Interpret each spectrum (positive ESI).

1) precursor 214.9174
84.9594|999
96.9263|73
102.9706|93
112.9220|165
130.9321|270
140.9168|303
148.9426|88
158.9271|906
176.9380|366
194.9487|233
Likely inorganic or metal-containing ion. Estimated probability 0.80. Elutes at 11 s.

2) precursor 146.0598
84.9611|57
89.0386|41 C7H5+ loss of C2H3NO
91.0538|999 C7H7+ loss of C2HNO
92.0581|107
115.0543|160
116.0567|66
117.0582|722
118.0658|725 C8H8N+ loss of CO
119.0697|60
128.0498|160 C9H6N+ loss of H2O
142.0636|69
143.0723|459
144.0553|40
144.0795|289
146.0576|44
Ion formula C9H8NO+; adduct and structure open. Likely class: Indoles and derivatives. This scan alone may not settle the call. Estimated probability 0.98. Elutes at 69 s.

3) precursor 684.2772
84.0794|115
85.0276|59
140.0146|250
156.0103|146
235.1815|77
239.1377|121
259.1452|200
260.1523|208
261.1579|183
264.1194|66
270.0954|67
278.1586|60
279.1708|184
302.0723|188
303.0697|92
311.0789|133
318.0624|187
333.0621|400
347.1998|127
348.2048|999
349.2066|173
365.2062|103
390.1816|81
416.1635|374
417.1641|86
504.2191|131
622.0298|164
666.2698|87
Fragments with one fitting formula: 85.0276 C4H5O2+. Elutes at 266 s.

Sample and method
Source: Homo sapiens
Acquired on: maXis
Extract: ethanol-water (9:1)
Rerun: yes
Clinical group: AIDS
Material: blood plasma
Method: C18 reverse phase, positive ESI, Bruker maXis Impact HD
Project: U19 - HNRC Plasma HIV and Depression - Updated Project - ReDU
Accession: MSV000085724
